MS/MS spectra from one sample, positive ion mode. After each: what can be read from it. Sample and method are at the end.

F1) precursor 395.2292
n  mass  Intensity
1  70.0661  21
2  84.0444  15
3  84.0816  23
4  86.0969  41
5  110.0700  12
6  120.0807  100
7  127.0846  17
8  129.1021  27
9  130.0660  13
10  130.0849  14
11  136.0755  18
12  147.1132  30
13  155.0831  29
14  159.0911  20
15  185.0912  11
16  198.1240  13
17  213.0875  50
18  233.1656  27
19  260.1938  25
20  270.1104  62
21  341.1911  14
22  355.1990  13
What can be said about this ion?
Tentative composition C19H31N4O5+. RT 3.8 min.
Peak assignments: 355.1990 C16H27N4O5+ (C3H4 lost); 233.1656 C14H21N2O+; 213.0875 C9H13N2O4+; 198.1240 C9H16N3O2+; 159.0911 C10H11N2+; 147.1132 C6H15N2O2+; 136.0755 C8H10NO+; 130.0660 C9H8N+; 129.1021 C6H13N2O+; 120.0807 C8H10N+; 86.0969 C5H12N+; 84.0816 C5H10N+; 84.0444 C4H6NO+; 70.0661 C4H8N+

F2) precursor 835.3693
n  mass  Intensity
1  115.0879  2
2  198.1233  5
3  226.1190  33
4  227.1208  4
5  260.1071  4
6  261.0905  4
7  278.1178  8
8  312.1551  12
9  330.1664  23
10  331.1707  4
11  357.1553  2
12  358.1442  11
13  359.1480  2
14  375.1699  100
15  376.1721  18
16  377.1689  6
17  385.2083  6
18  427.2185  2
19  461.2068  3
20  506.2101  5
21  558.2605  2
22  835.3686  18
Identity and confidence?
Tentative composition C34H59N8O12S2+. RT 3.9 min.
Peak assignments: 835.3686 C34H59N8O12S2+ (precursor); 312.1551 C14H22N3O5+; 226.1190 C10H16N3O3+; 198.1233 C9H16N3O2+

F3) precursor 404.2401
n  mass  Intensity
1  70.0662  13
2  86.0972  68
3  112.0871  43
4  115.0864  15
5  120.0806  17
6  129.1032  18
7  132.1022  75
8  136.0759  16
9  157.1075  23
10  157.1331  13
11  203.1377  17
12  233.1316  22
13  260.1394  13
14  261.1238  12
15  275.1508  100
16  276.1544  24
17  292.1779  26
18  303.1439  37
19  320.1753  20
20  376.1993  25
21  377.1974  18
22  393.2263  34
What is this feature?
By mass alone: 136.0759 C8H10NO+, 132.1022 C6H14NO2+, 120.0806 C8H10N+, 115.0864 C5H11N2O+, 112.0871 C5H10N3+. Possible markers: 136.0759 (tyrosine immonium), 120.0806 (phenylalanine immonium). RT 3.9 min.

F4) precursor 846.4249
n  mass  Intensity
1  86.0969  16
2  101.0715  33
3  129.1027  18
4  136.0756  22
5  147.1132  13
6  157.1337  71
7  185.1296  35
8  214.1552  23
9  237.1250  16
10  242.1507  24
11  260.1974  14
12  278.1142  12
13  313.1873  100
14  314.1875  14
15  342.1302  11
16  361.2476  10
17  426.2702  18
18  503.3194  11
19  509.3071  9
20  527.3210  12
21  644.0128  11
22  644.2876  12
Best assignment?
By mass alone: 157.1337 C8H17N2O+, 147.1132 C6H15N2O2+, 136.0756 C8H10NO+, 129.1027 C6H13N2O+, 101.0715 C4H9N2O+, 86.0969 C5H12N+. Possible markers: 136.0756 (tyrosine immonium), 86.0969 (leucine or isoleucine immonium). RT 3.9 min.

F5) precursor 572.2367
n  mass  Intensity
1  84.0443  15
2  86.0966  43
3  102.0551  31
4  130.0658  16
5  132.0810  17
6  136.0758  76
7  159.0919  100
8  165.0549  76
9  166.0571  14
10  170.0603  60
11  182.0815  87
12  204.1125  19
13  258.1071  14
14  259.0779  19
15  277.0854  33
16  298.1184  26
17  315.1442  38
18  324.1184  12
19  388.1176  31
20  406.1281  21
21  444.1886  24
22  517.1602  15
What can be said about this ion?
By mass alone: 159.0919 C10H11N2+, 136.0758 C8H10NO+, 132.0810 C9H10N+, 130.0658 C9H8N+, 102.0551 C4H8NO2+, 86.0966 C5H12N+, 84.0443 C4H6NO+. Possible markers: 159.0919 (tryptophan immonium), 136.0758 (tyrosine immonium), 130.0658 (indole methylene). Tentative formulas, best first: C30H35N3NaO7+, score 0.09. RT 3.9 min.

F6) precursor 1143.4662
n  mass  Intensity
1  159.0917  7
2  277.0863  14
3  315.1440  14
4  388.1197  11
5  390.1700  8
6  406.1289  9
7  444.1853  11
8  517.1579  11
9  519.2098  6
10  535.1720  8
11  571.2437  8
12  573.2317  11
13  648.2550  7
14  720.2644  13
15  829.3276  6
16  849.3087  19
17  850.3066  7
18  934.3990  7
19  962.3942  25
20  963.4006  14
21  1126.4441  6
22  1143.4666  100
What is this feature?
Precursor loses C6H12O6 to 963.4006. By mass alone: 159.0917 C10H11N2+. Possible markers: 159.0917 (tryptophan immonium). RT 3.9 min.

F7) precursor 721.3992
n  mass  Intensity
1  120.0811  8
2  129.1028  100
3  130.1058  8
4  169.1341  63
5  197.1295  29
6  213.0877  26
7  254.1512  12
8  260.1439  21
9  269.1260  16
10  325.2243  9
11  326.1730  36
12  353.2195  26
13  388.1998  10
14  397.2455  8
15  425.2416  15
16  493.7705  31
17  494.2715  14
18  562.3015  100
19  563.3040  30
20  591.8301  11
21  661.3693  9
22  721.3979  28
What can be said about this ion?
By mass alone: 169.1341 C9H17N2O+, 129.1028 C6H13N2O+, 120.0811 C8H10N+. RT 4.0 min.

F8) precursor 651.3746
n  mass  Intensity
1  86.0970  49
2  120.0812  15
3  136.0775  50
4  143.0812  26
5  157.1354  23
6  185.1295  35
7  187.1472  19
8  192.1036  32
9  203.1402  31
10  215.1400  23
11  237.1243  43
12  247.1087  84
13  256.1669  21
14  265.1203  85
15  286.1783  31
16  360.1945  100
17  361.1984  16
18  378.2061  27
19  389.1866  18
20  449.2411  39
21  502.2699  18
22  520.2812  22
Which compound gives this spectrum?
By mass alone: 143.0812 C6H11N2O2+, 120.0812 C8H10N+, 86.0970 C5H12N+. Possible markers: 120.0812 (phenylalanine immonium), 86.0970 (leucine or isoleucine immonium). RT 4.1 min.

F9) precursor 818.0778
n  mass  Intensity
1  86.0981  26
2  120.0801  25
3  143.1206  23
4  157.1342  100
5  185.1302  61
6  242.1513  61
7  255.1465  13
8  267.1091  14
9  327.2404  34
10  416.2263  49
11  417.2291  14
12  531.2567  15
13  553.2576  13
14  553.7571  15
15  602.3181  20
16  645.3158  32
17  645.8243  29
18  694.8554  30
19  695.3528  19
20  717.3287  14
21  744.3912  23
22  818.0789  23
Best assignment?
By mass alone: 157.1342 C8H17N2O+. RT 4.1 min.

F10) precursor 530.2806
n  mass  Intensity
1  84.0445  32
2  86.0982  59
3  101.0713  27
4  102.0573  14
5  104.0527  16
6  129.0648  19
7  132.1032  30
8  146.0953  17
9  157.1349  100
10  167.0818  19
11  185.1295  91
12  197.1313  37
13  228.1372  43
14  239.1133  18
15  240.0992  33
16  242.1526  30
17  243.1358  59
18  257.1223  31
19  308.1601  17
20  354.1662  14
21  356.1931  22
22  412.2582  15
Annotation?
By mass alone: 167.0818 C8H11N2O2+, 101.0713 C4H9N2O+, 84.0445 C4H6NO+. Possible markers: 84.0445 (glutamate or glutamine fragment). RT 4.1 min.

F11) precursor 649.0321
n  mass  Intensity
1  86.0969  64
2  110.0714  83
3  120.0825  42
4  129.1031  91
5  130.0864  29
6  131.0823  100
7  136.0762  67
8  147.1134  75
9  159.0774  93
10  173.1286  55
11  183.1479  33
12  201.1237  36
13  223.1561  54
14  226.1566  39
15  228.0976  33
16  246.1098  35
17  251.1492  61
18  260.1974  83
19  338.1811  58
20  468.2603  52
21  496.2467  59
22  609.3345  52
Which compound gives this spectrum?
By mass alone: 173.1286 C8H17N2O2+, 147.1134 C6H15N2O2+, 136.0762 C8H10NO+, 130.0864 C6H12NO2+, 110.0714 C5H8N3+, 86.0969 C5H12N+. Possible markers: 136.0762 (tyrosine immonium), 110.0714 (histidine immonium), 86.0969 (leucine or isoleucine immonium). RT 4.2 min.

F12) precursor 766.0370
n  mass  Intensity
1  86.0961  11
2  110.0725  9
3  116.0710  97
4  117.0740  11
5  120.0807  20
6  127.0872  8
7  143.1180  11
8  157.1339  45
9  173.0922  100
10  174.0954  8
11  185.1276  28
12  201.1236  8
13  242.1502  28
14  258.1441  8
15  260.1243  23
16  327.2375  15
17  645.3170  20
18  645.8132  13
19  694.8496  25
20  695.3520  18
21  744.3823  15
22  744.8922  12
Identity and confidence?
By mass alone: 173.0922 C7H13N2O3+, 157.1339 C8H17N2O+, 143.1180 C7H15N2O+, 127.0872 C6H11N2O+, 120.0807 C8H10N+, 116.0710 C5H10NO2+, 86.0961 C5H12N+. Possible markers: 120.0807 (phenylalanine immonium). RT 4.2 min.

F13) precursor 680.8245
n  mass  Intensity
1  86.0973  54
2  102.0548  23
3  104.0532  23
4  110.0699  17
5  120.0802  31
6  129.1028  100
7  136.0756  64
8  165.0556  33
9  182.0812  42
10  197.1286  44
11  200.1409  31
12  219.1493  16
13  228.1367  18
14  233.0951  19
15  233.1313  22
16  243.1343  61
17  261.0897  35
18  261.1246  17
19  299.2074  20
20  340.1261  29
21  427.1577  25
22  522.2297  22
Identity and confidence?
By mass alone: 136.0756 C8H10NO+, 129.1028 C6H13N2O+, 102.0548 C4H8NO2+. Possible markers: 136.0756 (tyrosine immonium). RT 4.3 min.

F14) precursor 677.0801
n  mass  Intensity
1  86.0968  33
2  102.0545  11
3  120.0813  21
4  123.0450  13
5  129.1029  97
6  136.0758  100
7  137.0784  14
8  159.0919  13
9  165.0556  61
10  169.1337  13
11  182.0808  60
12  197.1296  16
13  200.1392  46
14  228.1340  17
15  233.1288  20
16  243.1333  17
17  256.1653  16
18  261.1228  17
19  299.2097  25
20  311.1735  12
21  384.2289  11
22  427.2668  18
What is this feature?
By mass alone: 169.1337 C9H17N2O+, 159.0919 C10H11N2+, 136.0758 C8H10NO+, 129.1029 C6H13N2O+, 120.0813 C8H10N+, 102.0545 C4H8NO2+, 86.0968 C5H12N+. Possible markers: 136.0758 (tyrosine immonium), 120.0813 (phenylalanine immonium), 86.0968 (leucine or isoleucine immonium). RT 4.3 min.

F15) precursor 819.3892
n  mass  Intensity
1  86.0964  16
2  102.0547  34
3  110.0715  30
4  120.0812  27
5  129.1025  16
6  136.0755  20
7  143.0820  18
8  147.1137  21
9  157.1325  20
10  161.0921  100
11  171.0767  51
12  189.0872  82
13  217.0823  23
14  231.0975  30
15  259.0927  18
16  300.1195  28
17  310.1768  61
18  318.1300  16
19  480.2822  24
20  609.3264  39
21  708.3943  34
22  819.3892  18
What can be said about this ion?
By mass alone: 171.0767 C7H11N2O3+, 161.0921 C6H13N2O3+, 143.0820 C6H11N2O2+, 136.0755 C8H10NO+, 129.1025 C6H13N2O+, 120.0812 C8H10N+, 110.0715 C5H8N3+, 102.0547 C4H8NO2+, 86.0964 C5H12N+. Possible markers: 136.0755 (tyrosine immonium), 120.0812 (phenylalanine immonium), 110.0715 (histidine immonium). RT 4.3 min.

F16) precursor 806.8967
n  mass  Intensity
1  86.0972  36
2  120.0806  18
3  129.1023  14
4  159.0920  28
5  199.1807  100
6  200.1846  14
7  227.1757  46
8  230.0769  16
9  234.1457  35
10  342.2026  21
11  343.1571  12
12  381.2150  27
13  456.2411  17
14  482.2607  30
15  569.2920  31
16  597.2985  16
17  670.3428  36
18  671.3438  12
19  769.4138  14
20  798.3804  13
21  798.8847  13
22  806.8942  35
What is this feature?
By mass alone: 159.0920 C10H11N2+, 129.1023 C6H13N2O+, 120.0806 C8H10N+. Possible markers: 159.0920 (tryptophan immonium), 120.0806 (phenylalanine immonium). RT 4.3 min.

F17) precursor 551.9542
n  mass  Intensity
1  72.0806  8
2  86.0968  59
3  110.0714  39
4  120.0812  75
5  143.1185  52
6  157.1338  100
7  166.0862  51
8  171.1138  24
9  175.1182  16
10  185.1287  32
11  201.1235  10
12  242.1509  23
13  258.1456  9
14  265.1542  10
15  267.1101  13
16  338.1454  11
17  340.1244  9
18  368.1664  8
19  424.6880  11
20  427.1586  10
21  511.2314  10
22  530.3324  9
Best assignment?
By mass alone: 157.1338 C8H17N2O+, 143.1185 C7H15N2O+, 120.0812 C8H10N+, 110.0714 C5H8N3+, 86.0968 C5H12N+, 72.0806 C4H10N+. Possible markers: 120.0812 (phenylalanine immonium), 110.0714 (histidine immonium), 86.0968 (leucine or isoleucine immonium). RT 4.3 min.

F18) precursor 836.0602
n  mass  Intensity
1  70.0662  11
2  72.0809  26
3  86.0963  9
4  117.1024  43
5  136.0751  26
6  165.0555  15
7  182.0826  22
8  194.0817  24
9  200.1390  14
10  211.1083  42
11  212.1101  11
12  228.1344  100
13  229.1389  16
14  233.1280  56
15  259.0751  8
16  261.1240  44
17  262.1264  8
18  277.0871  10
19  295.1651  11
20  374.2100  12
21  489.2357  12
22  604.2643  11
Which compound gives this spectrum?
By mass alone: 117.1024 C5H13N2O+, 86.0963 C5H12N+, 72.0809 C4H10N+. RT 4.4 min.

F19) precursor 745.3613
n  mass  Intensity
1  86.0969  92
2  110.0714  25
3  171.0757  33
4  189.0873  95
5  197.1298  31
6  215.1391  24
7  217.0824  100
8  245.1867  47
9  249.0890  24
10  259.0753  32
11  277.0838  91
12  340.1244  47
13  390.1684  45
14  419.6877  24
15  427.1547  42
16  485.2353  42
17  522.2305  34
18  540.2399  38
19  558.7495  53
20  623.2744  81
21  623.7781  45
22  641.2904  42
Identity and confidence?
By mass alone: 110.0714 C5H8N3+, 86.0969 C5H12N+. Possible markers: 110.0714 (histidine immonium), 86.0969 (leucine or isoleucine immonium). RT 4.4 min.

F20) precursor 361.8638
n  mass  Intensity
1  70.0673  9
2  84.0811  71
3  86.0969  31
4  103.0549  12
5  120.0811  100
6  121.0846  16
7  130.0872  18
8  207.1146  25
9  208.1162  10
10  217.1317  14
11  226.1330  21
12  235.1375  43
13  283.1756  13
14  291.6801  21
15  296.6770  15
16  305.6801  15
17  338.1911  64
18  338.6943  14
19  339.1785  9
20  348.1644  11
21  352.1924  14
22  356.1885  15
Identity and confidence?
By mass alone: 120.0811 C8H10N+, 103.0549 C8H7+, 86.0969 C5H12N+, 84.0811 C5H10N+. Possible markers: 120.0811 (phenylalanine immonium), 86.0969 (leucine or isoleucine immonium), 84.0811 (lysine or pipecolate immonium). RT 4.5 min.

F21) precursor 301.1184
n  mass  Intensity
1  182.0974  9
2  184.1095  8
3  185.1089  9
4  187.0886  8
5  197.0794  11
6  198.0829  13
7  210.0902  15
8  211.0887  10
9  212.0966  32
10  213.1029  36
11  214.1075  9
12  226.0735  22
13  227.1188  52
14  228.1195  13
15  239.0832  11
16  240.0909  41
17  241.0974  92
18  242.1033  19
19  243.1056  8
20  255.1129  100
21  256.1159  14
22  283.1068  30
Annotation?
C16H17N2O4+; most likely C16H16N2O4 as [M+H]+. No structure assigned. RT 4.5 min.
Peak assignments: 255.1129 C15H15N2O2+ (CH2O2 lost); 241.0974 C14H13N2O2+ (C2H4O2 lost); 227.1188 C14H15N2O+ (C2H2O3 lost); 226.0735 C13H10N2O2+•; 213.1029 C13H13N2O+ (C3H4O3 lost); 182.0974 C13H12N+

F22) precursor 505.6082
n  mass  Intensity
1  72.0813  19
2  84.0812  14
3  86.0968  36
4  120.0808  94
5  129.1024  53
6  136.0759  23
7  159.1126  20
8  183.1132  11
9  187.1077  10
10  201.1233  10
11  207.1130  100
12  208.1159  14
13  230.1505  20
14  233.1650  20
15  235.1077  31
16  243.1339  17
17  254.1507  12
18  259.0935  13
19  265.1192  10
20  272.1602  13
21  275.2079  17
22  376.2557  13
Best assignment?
By mass alone: 159.1126 C7H15N2O2+, 136.0759 C8H10NO+, 129.1024 C6H13N2O+, 120.0808 C8H10N+, 86.0968 C5H12N+, 84.0812 C5H10N+, 72.0813 C4H10N+. Possible markers: 136.0759 (tyrosine immonium), 120.0808 (phenylalanine immonium), 86.0968 (leucine or isoleucine immonium). RT 4.5 min.

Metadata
Species: Homo sapiens
Instrument: maXis
Study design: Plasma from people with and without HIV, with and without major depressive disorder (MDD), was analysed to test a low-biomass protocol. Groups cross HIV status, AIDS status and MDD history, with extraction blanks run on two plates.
Material: blood plasma
Mdd onset: After HIV
Clinical group: HIV+, Lifetime MDD
Title: HNRC Plasma Samples - HIV+ and Control Patients - U19
Keywords: U19, HIV, Depression, Human, Plasma, HNRC
Repository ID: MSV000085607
